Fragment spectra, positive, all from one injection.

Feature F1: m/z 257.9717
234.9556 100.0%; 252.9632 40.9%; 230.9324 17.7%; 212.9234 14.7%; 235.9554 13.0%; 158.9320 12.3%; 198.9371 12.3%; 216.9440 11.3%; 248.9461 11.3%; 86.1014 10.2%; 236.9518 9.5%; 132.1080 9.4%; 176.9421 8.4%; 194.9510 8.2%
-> Likely inorganic or metal-containing ion. Confidence 0.80. RT = 111 s

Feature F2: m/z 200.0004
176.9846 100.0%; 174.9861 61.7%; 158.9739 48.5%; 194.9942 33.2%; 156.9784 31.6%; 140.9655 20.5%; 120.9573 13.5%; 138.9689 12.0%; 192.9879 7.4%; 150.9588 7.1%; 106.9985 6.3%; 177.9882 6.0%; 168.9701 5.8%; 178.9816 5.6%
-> Likely inorganic or metal-containing ion. Confidence 0.80. RT = 112 s

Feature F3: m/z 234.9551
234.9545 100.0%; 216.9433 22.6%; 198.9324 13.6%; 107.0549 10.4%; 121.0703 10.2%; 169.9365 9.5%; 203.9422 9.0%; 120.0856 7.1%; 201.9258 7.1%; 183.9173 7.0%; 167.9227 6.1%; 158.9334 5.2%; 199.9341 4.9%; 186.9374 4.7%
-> Likely inorganic or metal-containing ion. Confidence 0.80. RT = 114 s

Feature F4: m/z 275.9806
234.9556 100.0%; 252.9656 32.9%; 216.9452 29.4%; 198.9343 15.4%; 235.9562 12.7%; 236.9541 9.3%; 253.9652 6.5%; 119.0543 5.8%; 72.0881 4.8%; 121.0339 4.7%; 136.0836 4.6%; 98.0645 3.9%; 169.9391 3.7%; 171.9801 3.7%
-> Likely inorganic or metal-containing ion. Confidence 0.80. RT = 122 s

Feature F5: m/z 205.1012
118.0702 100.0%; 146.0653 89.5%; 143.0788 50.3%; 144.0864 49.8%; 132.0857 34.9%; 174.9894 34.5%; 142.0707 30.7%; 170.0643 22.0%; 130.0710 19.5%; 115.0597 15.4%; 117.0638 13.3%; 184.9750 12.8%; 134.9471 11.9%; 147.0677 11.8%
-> C11H13N2O2+; most likely C11H12N2O2 as [M+H]+. No structure assigned. Some main peaks are unassigned, so the spectrum may be mixed. RT = 127 s

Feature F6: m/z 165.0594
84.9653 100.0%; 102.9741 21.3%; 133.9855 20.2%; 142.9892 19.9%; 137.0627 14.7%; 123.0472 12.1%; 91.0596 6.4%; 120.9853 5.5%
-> Likely inorganic or metal-containing ion. A better scan would help confirm this. Confidence 0.66. RT = 128 s

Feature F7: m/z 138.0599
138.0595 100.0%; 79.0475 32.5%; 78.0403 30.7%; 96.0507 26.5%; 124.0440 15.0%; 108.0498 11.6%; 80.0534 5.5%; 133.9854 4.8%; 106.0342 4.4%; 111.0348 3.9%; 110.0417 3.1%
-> Mass differences fit CH2O to 108.0498, CH4O to 106.0342. RT = 130 s

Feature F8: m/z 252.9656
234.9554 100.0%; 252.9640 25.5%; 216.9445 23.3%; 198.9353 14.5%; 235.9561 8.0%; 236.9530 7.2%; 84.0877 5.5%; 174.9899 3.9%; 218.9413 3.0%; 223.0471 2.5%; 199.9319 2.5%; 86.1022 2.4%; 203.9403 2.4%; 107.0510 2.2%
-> Likely inorganic or metal-containing ion. Confidence 0.80. RT = 131 s

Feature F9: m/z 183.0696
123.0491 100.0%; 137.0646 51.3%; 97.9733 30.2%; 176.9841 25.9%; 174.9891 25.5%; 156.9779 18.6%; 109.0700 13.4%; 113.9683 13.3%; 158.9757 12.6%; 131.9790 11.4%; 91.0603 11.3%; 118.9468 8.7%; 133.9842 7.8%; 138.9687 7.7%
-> Mass differences fit CH2O2 to 137.0646, C2H4O2 to 123.0491, C2H2O3 to 109.0700. RT = 138 s

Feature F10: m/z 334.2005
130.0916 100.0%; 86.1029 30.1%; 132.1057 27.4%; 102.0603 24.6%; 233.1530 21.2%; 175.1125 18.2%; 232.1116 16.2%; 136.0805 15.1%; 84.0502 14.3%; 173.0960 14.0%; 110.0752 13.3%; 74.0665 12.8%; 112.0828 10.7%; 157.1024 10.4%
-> Fragments with one fitting formula: 157.1024 C12H13+. RT = 144 s

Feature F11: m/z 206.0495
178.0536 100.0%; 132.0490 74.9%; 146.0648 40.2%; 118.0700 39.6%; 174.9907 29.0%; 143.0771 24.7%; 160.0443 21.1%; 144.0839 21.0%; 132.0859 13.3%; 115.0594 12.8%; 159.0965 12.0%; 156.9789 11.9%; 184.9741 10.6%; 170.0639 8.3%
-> Mass differences fit CO to 178.0536, CH2O2 to 160.0443, C2H2O3 to 132.0490. Tentative formulas, best first: C7H12NO4S+ (54% of fragment height). Top candidate: [M+H]+ of C7H11NO4S. If C7H12NO4S+: assigned ions: 178.0536 C6H12NO3S+, 160.0443 C6H10NO2S+, 132.0490 C5H10NOS+, 118.0700 C5H12NS+, 115.0594 C6H11S+. RT = 144 s

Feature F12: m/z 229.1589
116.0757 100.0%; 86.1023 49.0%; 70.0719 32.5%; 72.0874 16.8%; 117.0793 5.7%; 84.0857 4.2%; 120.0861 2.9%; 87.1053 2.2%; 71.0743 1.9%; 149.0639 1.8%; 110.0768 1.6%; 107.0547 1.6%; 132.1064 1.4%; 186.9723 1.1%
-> Ion formula probably C16H21O+. Possibly formed in the source. Some main peaks are unassigned, so the spectrum may be mixed. RT = 145 s

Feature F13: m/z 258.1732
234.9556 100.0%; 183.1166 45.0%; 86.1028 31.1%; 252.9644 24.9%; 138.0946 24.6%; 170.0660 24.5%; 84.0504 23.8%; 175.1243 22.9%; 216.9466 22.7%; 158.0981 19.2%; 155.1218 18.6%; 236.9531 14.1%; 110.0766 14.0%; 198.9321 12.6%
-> Unassigned. RT = 145 s

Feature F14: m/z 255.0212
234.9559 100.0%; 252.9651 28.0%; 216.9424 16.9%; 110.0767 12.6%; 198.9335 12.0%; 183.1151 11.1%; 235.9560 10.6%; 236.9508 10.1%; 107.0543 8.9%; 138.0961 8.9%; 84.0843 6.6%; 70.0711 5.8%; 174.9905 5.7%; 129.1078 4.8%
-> Likely inorganic or metal-containing ion. Confidence 0.80. RT = 148 s

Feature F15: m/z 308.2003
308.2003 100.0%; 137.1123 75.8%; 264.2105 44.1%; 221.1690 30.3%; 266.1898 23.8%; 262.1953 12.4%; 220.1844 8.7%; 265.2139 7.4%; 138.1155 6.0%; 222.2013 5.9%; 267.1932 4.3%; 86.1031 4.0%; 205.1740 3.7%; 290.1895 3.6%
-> Ion formula probably C16H26N3O3+. A better scan would help confirm this. RT = 148 s

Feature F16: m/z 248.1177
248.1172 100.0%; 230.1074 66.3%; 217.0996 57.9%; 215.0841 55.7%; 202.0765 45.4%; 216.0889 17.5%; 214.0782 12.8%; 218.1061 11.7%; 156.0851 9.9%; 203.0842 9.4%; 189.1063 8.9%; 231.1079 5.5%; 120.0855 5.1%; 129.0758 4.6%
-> Mass differences fit H2O to 230.1074, CH2O to 218.1061, C2H6O to 202.0765. RT = 150 s

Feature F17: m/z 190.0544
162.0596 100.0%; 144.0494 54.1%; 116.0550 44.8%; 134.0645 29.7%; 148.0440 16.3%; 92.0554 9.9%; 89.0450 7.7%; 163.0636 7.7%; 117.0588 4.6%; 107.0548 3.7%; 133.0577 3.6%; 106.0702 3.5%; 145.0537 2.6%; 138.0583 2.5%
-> Likely metal adduct ion. Confidence 0.68. RT = 157 s

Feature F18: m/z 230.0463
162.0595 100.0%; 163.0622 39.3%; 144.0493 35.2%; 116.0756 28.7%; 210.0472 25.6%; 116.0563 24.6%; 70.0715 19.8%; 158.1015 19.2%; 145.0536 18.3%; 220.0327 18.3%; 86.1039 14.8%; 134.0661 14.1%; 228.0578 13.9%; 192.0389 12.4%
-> Ion formula probably C7H13NNaO4S+. This ion alone may not settle the call. Some main peaks are unassigned, so the spectrum may be mixed. RT = 158 s

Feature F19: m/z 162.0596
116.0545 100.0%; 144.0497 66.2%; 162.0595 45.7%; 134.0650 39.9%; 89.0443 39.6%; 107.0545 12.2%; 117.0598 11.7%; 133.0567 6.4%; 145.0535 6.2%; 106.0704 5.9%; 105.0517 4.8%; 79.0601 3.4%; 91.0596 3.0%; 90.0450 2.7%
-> Ion formula probably C6H12NO2S+. A better scan would help confirm this. Confidence 0.90. RT = 160 s.
Peak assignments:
  162.0595 precursor
  144.0497 C6H10NOS+ (H2O lost)
  134.0650 C5H12NOS+ (CO lost)
  116.0545 C5H10NS+ (CH2O2 lost)
  107.0545 C4H11OS+ (C2HNO lost)
  106.0704 C4H12NS+ (C2O2 lost)

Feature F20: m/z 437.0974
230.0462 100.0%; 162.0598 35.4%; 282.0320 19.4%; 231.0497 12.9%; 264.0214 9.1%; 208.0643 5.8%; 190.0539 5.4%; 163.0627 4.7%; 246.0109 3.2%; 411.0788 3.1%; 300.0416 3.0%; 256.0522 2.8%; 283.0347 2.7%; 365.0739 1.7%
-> Ion formula probably C20H18N2NaO8+. Confidence 0.87. RT = 160 s.
Peak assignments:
  230.0462 C12H8NO4+

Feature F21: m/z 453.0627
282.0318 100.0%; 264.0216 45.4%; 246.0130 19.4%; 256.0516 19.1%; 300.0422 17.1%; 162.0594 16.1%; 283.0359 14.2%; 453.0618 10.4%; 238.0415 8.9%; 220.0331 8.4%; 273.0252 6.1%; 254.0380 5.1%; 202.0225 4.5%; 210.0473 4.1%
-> Tentative formulas, best first: C18H17N2O10S+ (100% of fragment height). RT = 161 s

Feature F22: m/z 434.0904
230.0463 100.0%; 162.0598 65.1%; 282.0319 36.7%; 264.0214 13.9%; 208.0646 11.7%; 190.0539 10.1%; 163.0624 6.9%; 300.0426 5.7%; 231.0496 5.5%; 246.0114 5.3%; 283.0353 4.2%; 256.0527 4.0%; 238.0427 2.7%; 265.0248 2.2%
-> Tentative formulas, best first: C15H20N3O10S+ (100% of fragment height). RT = 162 s

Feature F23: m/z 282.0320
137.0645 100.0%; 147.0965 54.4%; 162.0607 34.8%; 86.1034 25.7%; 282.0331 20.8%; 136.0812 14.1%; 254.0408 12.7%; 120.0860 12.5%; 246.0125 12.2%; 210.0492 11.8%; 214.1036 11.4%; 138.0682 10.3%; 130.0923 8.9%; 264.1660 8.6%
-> Mass differences fit 2 H2O to 246.0125. RT = 162 s

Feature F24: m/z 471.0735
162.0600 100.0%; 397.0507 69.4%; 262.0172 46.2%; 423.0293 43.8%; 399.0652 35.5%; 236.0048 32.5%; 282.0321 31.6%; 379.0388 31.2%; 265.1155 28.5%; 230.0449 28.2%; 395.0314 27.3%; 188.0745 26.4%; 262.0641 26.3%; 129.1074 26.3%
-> Likely metal adduct ion. Confidence 0.60. RT = 162 s

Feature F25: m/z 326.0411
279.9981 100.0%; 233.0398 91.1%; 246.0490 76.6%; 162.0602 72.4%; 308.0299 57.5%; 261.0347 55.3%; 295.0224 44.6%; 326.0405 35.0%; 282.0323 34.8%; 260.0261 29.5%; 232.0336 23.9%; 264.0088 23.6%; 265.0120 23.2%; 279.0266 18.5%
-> Likely Urothion, CSc1c(C(O)CO)sc2nc3nc(N)[nH]c(=O)c3nc12 (C11H11N5O3S2, [M+H]+). Confidence 0.79. RT = 163 s.
Structure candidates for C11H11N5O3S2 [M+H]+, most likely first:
  Urothion, CSc1c(C(O)CO)sc2nc3nc(N)[nH]c(=O)c3nc12: 0.79
  something else: 0.21
Peak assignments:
  326.0405 precursor
  308.0299 C11H10N5O2S2+ (H2O lost)
  279.9981 C9H6N5O2S2+ (C2H6O lost)
  260.0261 C10H6N5O2S+ (CH6OS lost)

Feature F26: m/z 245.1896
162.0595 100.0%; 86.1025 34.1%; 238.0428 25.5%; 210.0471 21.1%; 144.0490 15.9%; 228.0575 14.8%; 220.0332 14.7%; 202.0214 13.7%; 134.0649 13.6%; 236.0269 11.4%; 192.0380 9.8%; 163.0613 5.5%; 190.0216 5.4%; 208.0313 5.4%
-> Ion formula probably C12H25N2O3+. A better scan would help confirm this. Some main peaks are unassigned, so the spectrum may be mixed. RT = 163 s

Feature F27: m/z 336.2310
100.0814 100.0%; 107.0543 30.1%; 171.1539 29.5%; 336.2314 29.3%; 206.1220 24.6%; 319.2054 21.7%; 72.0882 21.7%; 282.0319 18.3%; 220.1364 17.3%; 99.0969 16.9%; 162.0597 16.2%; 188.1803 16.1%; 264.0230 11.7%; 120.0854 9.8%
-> Ion formula C18H30N3O3+; adduct and structure open. A better scan would help confirm this. Some main peaks are unassigned, so the spectrum may be mixed. RT = 166 s

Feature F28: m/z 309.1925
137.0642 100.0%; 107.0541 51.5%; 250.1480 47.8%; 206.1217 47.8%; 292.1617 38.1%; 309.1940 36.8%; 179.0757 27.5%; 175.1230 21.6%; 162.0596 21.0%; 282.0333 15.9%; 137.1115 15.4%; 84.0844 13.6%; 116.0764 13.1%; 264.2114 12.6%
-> Ion formula C15H25N4O3+; adduct and structure open. A better scan would help confirm this. Some main peaks are unassigned, so the spectrum may be mixed. RT = 166 s

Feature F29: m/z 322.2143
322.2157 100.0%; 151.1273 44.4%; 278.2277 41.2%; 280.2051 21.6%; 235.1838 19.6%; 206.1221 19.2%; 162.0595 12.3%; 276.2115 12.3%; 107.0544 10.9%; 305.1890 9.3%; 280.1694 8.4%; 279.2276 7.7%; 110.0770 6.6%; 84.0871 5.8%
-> Mass differences fit NH3 to 305.1890, C2H2O to 280.2051. RT = 167 s

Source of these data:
Organism or sample type: Mus musculus
Mass spectrometer: impact
Preparation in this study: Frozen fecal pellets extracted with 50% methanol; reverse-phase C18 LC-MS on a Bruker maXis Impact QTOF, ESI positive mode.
Sample: infection phase: post; treatment: uninfected control; latitude and longitude as deposited: 32.84 N, 117.26 W; method: LC-MS C18 positive ESI, maXis Impact; extract: 50% methanol; material: feces; time: day 21 post-infection; health: healthy
MassIVE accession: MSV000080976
